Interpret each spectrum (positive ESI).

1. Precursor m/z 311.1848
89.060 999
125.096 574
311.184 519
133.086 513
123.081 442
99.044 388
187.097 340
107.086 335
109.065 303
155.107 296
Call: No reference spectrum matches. Formula candidates: C17H27O5+, score 0.56. Low-mass fragments fit 133.086 C6H13O3+, 125.096 C8H13O+, 89.060 C4H9O2+. tR 167 s.

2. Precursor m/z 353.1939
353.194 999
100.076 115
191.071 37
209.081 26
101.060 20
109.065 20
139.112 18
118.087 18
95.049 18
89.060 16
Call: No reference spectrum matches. No formula scored well. Low-mass fragments fit 109.065 C7H9O+, 101.060 C5H9O2+, 100.076 C5H10NO+. tR 167 s.

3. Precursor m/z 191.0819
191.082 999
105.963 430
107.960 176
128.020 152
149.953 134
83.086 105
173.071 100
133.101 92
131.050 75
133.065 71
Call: Best ion formula, uncertain: C10H11N2O2+. Possibly formed in the source. tR 168 s.

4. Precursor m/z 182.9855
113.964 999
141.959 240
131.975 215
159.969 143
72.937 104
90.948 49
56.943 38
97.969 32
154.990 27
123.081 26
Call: Reads as inorganic or metal-containing ion. tR 168 s.

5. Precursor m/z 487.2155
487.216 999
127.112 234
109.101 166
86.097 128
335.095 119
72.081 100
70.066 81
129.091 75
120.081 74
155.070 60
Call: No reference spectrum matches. Formula candidates: C18H35N2O13+, score 0.16. Low-mass fragments fit 127.112 C8H15O+, 109.101 C8H13+, 86.097 C5H12N+. tR 170 s.

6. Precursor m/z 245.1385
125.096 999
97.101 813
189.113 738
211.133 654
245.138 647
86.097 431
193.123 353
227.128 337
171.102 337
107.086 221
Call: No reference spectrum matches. No formula scored well. Neutral losses: H2O to 227.128. Low-mass fragments fit 125.096 C8H13O+, 97.101 C7H13+, 86.097 C5H12N+. tR 171 s.

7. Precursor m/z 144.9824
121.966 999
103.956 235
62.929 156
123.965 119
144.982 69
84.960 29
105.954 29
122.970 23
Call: Reads as inorganic or metal-containing ion. tR 172 s.

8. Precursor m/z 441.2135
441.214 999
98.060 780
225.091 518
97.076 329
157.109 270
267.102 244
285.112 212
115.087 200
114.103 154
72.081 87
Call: Likely formula C23H28N4O5 ([M+H]+, ion C23H29N4O5+). tR 172 s.
Structure candidates for C23H28N4O5 [M+H]+, most likely first: N=C(N)NCCCCNC(=O)C1c2cc(CCC(=O)O)ccc2OC1c1ccc(O)cc1 (in silico) 13%; N=C(N)NCCCCNC(=O)C1C(c2ccc(O)cc2)C(C(=O)O)C1c1ccc(O)cc1 (in silico) 3%; something else 84%

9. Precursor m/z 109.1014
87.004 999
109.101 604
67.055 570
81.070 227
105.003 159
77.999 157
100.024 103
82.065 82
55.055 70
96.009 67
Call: The ion is C8H13+. A better scan would help confirm this. tR 172 s.

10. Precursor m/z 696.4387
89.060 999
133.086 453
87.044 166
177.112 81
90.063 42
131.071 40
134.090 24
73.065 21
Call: [M+NH4]+ of C30H62O16, probably HO-PEG15-OH, OCCOCCOCCOCCOCCOCCOCCOCCOCCOCCOCCOCCOCCOCCOCCO. tR 174 s.
Structure candidates for C30H62O16 [M+NH4]+, most likely first: HO-PEG15-OH, OCCOCCOCCOCCOCCOCCOCCOCCOCCOCCOCCOCCOCCOCCOCCO 88%; something else 12%

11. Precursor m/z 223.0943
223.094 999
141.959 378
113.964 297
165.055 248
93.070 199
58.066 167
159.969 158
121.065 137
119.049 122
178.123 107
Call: Likely formula C10H16O4 ([M+Na]+, ion C10H16NaO4+). tR 175 s.

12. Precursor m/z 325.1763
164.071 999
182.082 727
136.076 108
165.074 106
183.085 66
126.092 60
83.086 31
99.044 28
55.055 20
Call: Best ion formula, uncertain: C16H25N2O5+. This ion alone may not settle the call. tR 176 s.

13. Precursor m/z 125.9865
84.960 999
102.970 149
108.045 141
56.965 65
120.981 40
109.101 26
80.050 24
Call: Likely calcium adduct ion: CaC3H4NO2+. tR 177 s.

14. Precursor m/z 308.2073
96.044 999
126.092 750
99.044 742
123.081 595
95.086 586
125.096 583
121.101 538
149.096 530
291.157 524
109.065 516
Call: Best ion formula, uncertain: C14H30NO6+. tR 177 s.

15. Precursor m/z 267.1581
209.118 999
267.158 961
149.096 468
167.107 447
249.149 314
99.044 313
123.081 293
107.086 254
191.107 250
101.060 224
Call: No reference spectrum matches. Formula candidates: C15H23O4+, score 0.83. Neutral losses: H2O to 249.149. Low-mass fragments fit 149.096 C10H13O+, 123.081 C8H11O+, 99.044 C5H7O2+. tR 178 s.

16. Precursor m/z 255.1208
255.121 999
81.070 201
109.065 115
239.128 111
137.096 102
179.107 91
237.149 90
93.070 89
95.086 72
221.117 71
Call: Likely formula C11H20O5 ([M+Na]+, ion C11H20NaO5+). tR 179 s.

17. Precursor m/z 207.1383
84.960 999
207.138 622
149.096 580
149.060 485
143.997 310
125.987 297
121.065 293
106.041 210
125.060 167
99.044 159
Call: The ion is C13H19O2+. tR 180 s.

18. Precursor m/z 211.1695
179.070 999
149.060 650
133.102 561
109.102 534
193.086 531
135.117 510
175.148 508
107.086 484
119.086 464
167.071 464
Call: Likely formula C13H22O2 ([M+H]+, ion C13H23O2+). tR 181 s.

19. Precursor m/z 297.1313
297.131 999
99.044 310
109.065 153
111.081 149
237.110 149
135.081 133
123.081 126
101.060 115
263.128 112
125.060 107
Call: Likely formula C13H22O6 ([M+Na]+, ion C13H22NaO6+). A better scan would help confirm this. tR 181 s.

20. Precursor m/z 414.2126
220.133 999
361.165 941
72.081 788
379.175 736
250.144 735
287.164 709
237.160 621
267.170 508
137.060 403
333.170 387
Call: Best ion formula, uncertain: C20H32NO8+. tR 182 s.

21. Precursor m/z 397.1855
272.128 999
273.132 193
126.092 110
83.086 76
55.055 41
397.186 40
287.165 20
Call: The ion is C20H29O8+. A better scan would help confirm this. Much of the strong signal is not assigned to this ion. tR 183 s.

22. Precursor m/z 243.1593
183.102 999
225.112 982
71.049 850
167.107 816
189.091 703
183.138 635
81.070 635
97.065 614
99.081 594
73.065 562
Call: Likely formula C13H22O4 ([M+H]+, ion C13H23O4+). tR 184 s.

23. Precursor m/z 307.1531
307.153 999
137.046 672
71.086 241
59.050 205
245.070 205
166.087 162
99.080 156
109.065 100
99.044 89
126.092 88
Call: Best ion formula, uncertain: C15H24NaO5+. tR 185 s.

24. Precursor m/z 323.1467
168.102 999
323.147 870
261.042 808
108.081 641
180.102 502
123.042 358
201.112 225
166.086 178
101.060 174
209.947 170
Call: The ion is C15H24NaO6+. This ion alone may not settle the call. Much of the strong signal is not assigned to this ion. tR 185 s.

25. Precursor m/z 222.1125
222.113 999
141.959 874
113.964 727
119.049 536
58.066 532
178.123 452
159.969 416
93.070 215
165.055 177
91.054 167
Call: Best ion formula, uncertain: C12H16NO3+. tR 186 s.

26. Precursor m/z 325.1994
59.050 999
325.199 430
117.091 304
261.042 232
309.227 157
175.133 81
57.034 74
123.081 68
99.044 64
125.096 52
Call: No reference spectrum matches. No formula scored well. Low-mass fragments fit 117.091 C6H13O2+, 59.050 C3H7O+, 57.034 C3H5O+. tR 186 s.

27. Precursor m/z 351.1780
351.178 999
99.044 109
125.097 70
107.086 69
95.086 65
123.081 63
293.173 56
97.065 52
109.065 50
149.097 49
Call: Best ion formula, uncertain: C17H28NaO6+. tR 187 s.

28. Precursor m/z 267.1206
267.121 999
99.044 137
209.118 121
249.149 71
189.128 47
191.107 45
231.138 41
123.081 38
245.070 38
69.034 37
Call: Likely formula C12H20O5 ([M+Na]+, ion C12H20NaO5+). tR 187 s.

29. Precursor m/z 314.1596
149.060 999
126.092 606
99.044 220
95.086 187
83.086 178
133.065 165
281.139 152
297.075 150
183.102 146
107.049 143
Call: Best ion formula, uncertain: C15H24NO6+. tR 188 s.

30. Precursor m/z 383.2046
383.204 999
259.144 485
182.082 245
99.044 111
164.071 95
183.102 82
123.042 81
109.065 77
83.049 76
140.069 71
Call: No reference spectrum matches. No formula scored well. Low-mass fragments fit 109.065 C7H9O+, 99.044 C5H7O2+, 83.049 C5H7O+. tR 189 s.

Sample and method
Organism or sample type: Homo sapiens
MS platform: Q Exactive
Study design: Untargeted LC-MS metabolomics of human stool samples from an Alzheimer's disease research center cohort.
Material: stool
Data set: U19 Stanford ADRC Samples
